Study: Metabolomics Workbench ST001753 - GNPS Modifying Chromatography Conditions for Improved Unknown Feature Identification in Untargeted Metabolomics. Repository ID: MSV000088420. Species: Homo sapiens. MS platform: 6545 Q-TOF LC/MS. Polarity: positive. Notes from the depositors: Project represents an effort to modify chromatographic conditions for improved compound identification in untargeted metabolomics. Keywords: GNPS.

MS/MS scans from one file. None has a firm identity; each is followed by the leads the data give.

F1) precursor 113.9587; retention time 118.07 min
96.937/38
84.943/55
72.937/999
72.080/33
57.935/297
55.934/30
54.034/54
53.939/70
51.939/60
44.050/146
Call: Likely inorganic or metal-containing ion.

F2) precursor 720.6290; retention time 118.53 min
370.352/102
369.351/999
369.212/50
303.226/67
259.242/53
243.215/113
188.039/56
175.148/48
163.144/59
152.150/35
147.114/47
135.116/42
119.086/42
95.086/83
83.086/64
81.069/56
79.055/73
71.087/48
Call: Small ions: 163.144 C7H19N2O2+, 95.086 C7H11+, 83.086 C6H11+, 81.069 C6H9+, 79.055 C6H7+. No confident formula. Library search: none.

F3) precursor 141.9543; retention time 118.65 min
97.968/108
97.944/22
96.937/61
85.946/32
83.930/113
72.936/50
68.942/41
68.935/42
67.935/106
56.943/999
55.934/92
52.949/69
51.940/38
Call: Likely inorganic or metal-containing ion.

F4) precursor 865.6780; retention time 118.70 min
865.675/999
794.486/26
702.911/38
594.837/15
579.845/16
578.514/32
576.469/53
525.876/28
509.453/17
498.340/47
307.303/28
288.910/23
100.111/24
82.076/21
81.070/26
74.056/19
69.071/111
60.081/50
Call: Small ions: 100.111 C6H14N+, 81.070 C6H9+, 69.071 C5H9+, 60.081 C3H10N+. No confident formula. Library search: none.

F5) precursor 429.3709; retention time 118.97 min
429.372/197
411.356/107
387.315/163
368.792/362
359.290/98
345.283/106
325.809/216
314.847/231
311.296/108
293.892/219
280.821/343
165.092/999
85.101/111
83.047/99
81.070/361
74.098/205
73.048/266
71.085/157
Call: Composition C29H49O2+; not identified further.

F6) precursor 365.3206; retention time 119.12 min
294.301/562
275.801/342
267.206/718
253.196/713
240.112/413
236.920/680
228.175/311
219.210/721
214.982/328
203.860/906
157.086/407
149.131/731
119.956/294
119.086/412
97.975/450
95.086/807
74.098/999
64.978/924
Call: Small ions: 157.086 C8H13O3+, 119.086 C9H11+. No confident formula. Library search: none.

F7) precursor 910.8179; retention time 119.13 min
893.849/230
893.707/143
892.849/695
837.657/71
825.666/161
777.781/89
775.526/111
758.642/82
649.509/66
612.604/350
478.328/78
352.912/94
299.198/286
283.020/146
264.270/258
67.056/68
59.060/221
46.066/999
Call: Small ions: 59.060 C2H7N2+, 46.066 C2H8N+. No confident formula. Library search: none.

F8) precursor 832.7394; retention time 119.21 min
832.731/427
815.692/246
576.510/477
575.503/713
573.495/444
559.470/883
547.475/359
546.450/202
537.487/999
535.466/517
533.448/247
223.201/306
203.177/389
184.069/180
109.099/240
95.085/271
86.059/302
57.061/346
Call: Tentative composition C52H98NO6+.

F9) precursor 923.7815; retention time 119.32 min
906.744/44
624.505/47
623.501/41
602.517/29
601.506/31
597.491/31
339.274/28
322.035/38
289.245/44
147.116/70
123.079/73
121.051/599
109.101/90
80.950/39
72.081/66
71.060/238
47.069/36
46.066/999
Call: Small ions: 147.116 C11H15+, 109.101 C8H13+, 72.081 C4H10N+, 71.060 C3H7N2+, 46.066 C2H8N+. No confident formula. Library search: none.

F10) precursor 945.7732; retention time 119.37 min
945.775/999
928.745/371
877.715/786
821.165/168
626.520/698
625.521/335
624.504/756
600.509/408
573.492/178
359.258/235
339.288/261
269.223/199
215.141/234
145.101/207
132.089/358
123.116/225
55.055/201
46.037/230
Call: Neutral losses: NH3 to 928.745, C5H8 to 877.715. Small ions: 145.101 C11H13+, 55.055 C4H7+. No confident formula. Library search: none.

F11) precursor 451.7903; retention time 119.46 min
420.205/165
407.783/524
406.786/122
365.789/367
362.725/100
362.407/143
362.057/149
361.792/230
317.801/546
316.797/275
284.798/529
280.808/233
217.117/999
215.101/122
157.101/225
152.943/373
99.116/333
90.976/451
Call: Neutral losses: C3H2O3 to 365.789. Small ions: 157.101 C12H13+, 99.116 C7H15+. No confident formula. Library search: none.

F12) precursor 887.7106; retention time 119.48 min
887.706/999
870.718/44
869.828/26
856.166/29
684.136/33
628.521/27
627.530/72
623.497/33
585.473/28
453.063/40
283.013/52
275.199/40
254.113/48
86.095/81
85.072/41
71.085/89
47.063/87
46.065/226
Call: Small ions: 71.085 C5H11+, 46.065 C2H8N+. No confident formula. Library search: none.

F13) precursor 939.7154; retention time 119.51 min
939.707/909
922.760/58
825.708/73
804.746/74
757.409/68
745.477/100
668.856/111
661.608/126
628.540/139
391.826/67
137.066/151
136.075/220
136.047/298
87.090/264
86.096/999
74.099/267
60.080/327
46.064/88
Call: Small ions: 86.096 C5H12N+, 60.080 C3H10N+. Commonly read as 86.096 (leucine or isoleucine immonium), though other structures fit. No confident formula. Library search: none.

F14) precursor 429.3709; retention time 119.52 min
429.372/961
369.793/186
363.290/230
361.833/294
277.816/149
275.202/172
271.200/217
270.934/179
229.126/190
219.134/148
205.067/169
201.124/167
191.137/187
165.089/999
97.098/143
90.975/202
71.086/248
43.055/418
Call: Tentative composition C29H49O2+. Much of the strong signal is not assigned to this ion.

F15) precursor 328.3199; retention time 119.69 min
328.317/48 (precursor)
298.093/42
292.222/44
284.901/27
284.254/43
283.262/289 (C18H35O2+ (C2H7N lost))
280.105/47
258.183/55
253.138/116
214.121/32
204.801/57
136.071/31
98.984/172
90.090/130
72.081/999 (C4H10N+)
71.085/48 (C5H11+)
70.034/24
Call: Tentative composition C20H42NO2+. The call may need more than this one scan.
Ranked candidates for C20H41NO2 [M+H]+: 1-(dimethylamino)ethyl hexadecanoate, CCCCCCCCCCCCCCCC(=O)OC(C)N(C)C (12%) | 2-(dimethylamino)ethyl hexadecanoate, CCCCCCCCCCCCCCCC(=O)OCCN(C)C (9%) | none of these (79%)

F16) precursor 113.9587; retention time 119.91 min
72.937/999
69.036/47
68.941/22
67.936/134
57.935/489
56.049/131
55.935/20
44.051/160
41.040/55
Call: Likely inorganic or metal-containing ion.

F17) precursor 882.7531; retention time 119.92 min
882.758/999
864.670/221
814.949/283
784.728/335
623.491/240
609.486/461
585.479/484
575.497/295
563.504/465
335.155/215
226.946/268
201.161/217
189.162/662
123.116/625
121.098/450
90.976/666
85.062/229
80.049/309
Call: Tentative composition C56H100NO6+.

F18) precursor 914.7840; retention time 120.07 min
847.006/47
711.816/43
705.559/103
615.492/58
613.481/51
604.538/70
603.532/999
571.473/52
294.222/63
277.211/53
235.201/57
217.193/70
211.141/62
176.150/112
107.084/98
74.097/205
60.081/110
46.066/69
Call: Small ions: 74.097 C4H12N+, 60.081 C3H10N+. No confident formula. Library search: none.

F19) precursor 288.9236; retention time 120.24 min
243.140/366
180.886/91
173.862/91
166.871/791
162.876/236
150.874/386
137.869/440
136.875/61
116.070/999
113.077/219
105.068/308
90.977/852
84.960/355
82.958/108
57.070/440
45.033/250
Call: Small ions: 57.070 C4H9+, 45.033 C2H5O+. No confident formula. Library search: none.

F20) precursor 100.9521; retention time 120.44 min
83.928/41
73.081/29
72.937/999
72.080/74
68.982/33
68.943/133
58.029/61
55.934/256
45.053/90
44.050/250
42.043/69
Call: No confident formula. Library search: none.

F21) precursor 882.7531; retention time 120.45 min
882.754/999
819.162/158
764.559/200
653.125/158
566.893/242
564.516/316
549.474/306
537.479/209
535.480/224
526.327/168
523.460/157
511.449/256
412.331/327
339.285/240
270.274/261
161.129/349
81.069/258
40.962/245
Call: Composition C56H100NO6+; not identified further.

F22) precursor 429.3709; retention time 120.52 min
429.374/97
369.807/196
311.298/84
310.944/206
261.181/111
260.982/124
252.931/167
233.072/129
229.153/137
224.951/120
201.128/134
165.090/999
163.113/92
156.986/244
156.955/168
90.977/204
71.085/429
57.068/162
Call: Tentative composition C29H49O2+. Much of the strong signal is not assigned to this ion.

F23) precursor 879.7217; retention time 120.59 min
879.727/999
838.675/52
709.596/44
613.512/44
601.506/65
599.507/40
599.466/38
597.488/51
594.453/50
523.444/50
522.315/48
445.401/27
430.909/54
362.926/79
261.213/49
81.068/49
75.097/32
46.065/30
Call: Small ions: 46.065 C2H8N+. No confident formula. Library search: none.

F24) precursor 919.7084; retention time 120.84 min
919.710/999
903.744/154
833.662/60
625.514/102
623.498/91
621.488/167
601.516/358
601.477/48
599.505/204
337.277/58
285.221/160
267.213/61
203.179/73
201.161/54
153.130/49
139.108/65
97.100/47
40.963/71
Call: No confident formula. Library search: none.

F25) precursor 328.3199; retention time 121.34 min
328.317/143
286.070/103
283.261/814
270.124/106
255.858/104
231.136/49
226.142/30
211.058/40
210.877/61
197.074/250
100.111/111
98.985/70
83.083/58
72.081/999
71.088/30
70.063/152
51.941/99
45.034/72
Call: Tentative composition C20H42NO2+. The call may need more than this one scan.
